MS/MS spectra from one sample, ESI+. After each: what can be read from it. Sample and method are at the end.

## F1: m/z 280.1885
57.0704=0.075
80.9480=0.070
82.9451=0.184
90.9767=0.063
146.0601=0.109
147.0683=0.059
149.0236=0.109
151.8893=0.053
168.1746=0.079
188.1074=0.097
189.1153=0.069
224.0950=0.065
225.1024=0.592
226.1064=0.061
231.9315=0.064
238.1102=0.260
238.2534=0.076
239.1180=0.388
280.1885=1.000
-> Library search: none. No confident formula. Small ions: 168.1746 C11H22N+, 57.0704 C4H9+. Eluted at 4.5 min.

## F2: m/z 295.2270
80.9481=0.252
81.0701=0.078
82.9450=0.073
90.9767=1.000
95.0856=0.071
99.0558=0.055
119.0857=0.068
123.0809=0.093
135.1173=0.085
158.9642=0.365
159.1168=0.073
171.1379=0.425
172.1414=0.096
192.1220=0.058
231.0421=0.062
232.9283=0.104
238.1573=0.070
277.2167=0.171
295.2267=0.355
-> The ion is C18H31O3+. A better scan would help confirm this. Much of the strong signal is not assigned to this ion. Eluted at 4.1 min.

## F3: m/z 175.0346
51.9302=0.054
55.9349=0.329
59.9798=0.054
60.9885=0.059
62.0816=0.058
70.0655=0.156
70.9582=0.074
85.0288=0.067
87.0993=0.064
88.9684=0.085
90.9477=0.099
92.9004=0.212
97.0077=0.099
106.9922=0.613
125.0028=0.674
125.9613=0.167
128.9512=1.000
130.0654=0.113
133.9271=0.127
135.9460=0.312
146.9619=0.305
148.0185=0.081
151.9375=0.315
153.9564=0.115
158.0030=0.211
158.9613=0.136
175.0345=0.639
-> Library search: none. No confident formula. Eluted at 1.4 min.

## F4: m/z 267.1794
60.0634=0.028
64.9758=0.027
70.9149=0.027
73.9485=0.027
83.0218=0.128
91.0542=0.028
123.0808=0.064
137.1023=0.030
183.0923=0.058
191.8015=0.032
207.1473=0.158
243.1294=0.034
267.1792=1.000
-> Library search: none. No confident formula. Small ions: 123.0808 C8H11O+, 91.0542 C7H7+. Possible markers: 91.0542 (benzyl or tropylium). Eluted at 3.7 min.

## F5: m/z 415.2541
64.9830=0.062
85.0197=0.057
89.0598=1.000 [C4H9O2+ from *CCOCCO]
92.9355=0.065
101.0599=0.097 [C5H9O2+]
111.0441=0.070 [C6H7O2+]
129.0547=0.079 [C6H9O3+]
133.0863=0.482 [C6H13O3+ from *CCOCCOCCO]
159.0463=0.065
167.8335=0.069
177.1120=0.131 [C8H17O4+ from *CCOCCOCCOCCO]
226.8885=0.073
350.1589=0.076
369.3261=0.089
371.7547=0.076
394.4242=0.085
-> Likely Nonaethylene glycol, OCCOCCOCCOCCOCCOCCOCCOCCOCCO (C18H38O10, [M+H]+). Likely class: Organooxygen compounds. Estimated probability 0.87. Eluted at 2.5 min.
Possible structures for C18H38O10 [M+H]+ (probability): Nonaethylene glycol, OCCOCCOCCOCCOCCOCCOCCOCCOCCO (87%) | something else (13%)

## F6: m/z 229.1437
67.0546=0.060 [C5H7+ (C7H14O4 lost)]
69.0705=0.060 [C5H9+ (C7H12O4 lost)]
81.0701=0.223 [C6H9+ (C6H12O4 lost)]
82.9452=0.060
84.9596=0.059
91.0542=0.072 [C7H7+ (C5H14O4 lost)]
93.0701=0.057 [C7H9+ (C5H12O4 lost)]
95.0857=0.106 [C7H11+ (C5H10O4 lost)]
97.0650=0.066 [C6H9O+ (C6H12O3 lost)]
105.0700=0.109 [C8H9+ (C4H12O4 lost)]
107.0857=0.105 [C8H11+ (C4H10O4 lost)]
109.0649=0.105 [C7H9O+ (C5H12O3 lost)]
109.1014=0.056 [C8H13+ (C4H8O4 lost)]
111.0442=0.059 [C6H7O2+ (C6H14O2 lost)]
111.0806=0.086 [C7H11O+ (C5H10O3 lost)]
119.0858=0.182 [C9H11+ (C3H10O4 lost)]
121.1015=0.340 [C9H13+ (C3H8O4 lost)]
123.0807=0.057 [C8H11O+ (C4H10O3 lost)]
123.1171=0.175 [C9H15+ (C3H6O4 lost)]
133.1015=0.079 [C10H13+ (C2H8O4 lost)]
137.0966=0.171 [C9H13O+ (C3H8O3 lost)]
147.1172=0.943 [C11H15+ (CH6O4 lost)]
148.1204=0.135
149.1330=0.114 [C11H17+ (CH4O4 lost)]
153.1276=0.060 [C10H17O+ (C2H4O3 lost)]
157.1013=0.114 [C12H13+ (H8O4 lost)]
165.1275=0.427 [C11H17O+ (CH2O2 + H2O lost)]
167.1437=0.065 [C11H19O+ (CH2O3 lost)]
175.1121=0.127 [C12H15O+ (3 H2O lost)]
177.1277=0.207
193.1231=0.070 [C12H17O2+ (2 H2O lost)]
193.8688=0.059
195.1386=0.632
211.1335=0.102 [C12H19O3+ (H2O lost)]
213.1489=0.062
229.1437=1.000 [C12H21O4+ (precursor)]
-> Tentatively the lipid FA 12:2;O2 (C12H20O4, [M+H]+). Estimated probability 0.65. Eluted at 3.6 min.

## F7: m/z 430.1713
89.0598=0.065 [C4H9O2+]
141.0187=0.084 [C6H5O4+]
145.1015=0.067 [C11H13+]
173.0965=0.089 [C12H13O+]
191.1071=1.000 [C12H15O2+]
192.1104=0.126
219.1017=0.121 [C13H15O3+]
395.1334=0.044 [C19H23O9+ (H2O + NH3 lost)]
-> Tentatively CC(Cc1ccc(C(C)C(=O)OC2OC(C(=O)O)C(O)C(O)C2O)cc1)C(=O)O or a related isomer (C19H24O10, [M+NH4]+). Estimated probability 0.50. Eluted at 3.0 min.
Possible structures for C19H24O10 [M+NH4]+ (probability): CC(Cc1ccc(C(C)C(=O)OC2OC(C(=O)O)C(O)C(O)C2O)cc1)C(=O)O (17%) | something else (83%)

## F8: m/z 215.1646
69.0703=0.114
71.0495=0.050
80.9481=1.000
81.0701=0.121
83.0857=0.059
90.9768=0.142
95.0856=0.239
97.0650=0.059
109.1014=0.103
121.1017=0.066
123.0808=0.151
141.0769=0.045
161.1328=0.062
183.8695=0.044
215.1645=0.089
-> Ion C12H23O3+, likely [M+H]+ of C12H22O3; structure open. Much of the strong signal is not assigned to this ion. Eluted at 4.1 min.

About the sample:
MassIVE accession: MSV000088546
